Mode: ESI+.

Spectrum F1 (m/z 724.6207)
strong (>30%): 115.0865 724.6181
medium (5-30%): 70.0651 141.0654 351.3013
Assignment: Fragments with one fitting formula: 141.0654 C6H9N2O2+, 115.0865 C5H11N2O+, 70.0651 C4H8N+. Candidate ion formulas, none certain: C42H82N3O6+ (score 0.23, explains 93%). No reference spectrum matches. Retention 18.8 min.

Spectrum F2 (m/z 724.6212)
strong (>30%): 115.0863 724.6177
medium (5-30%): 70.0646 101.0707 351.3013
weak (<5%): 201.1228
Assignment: Fragments with one fitting formula: 115.0863 C5H11N2O+, 101.0707 C4H9N2O+, 70.0646 C4H8N+. Candidate ion formulas, none certain: C42H82N3O6+ (score 0.23, explains 100%). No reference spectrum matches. Retention 19.0 min.

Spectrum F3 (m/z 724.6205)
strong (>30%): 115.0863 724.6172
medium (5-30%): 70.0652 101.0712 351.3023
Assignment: Fragments with one fitting formula: 115.0863 C5H11N2O+, 101.0712 C4H9N2O+, 70.0652 C4H8N+. Formula: undetermined. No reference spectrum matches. Retention 19.1 min.

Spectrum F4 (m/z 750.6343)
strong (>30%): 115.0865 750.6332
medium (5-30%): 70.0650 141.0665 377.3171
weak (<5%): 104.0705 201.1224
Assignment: Fragments with one fitting formula: 115.0865 C5H11N2O+, 70.0650 C4H8N+. Formula: undetermined. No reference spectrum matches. Retention 19.0 min.

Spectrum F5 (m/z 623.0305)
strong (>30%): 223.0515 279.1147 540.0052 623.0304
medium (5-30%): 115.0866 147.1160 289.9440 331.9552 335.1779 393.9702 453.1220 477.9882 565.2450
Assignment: Fragments with one fitting formula: 147.1160 C11H15+, 115.0866 C5H11N2O+. Formula: undetermined. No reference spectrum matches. Retention 19.0 min.

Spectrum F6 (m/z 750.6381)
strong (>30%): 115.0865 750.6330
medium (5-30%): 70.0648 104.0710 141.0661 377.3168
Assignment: Fragments with one fitting formula: 141.0661 C6H9N2O2+, 115.0865 C5H11N2O+, 104.0710 C4H10NO2+, 70.0648 C4H8N+. Formula: undetermined. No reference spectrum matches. Retention 19.1 min.

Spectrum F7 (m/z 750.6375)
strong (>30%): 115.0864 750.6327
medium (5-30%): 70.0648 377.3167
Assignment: Fragments with one fitting formula: 115.0864 C5H11N2O+, 70.0648 C4H8N+. Formula: undetermined. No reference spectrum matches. Retention 19.0 min.

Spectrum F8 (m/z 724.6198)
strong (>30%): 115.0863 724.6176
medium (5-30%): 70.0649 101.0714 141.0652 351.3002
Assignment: Fragments with one fitting formula: 141.0652 C6H9N2O2+, 115.0863 C5H11N2O+, 101.0714 C4H9N2O+, 70.0649 C4H8N+. Candidate ion formulas, none certain: C42H82N3O6+ (score 0.19, explains 100%). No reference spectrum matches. Retention 19.1 min.

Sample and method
Species: Vibrio
Instrument: impact II
Preparation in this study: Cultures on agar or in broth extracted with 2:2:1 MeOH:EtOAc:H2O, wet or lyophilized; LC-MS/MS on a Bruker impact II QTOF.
Sample metadata: strain: Of-T6-17; extract: Wet; medium: agar
Dataset: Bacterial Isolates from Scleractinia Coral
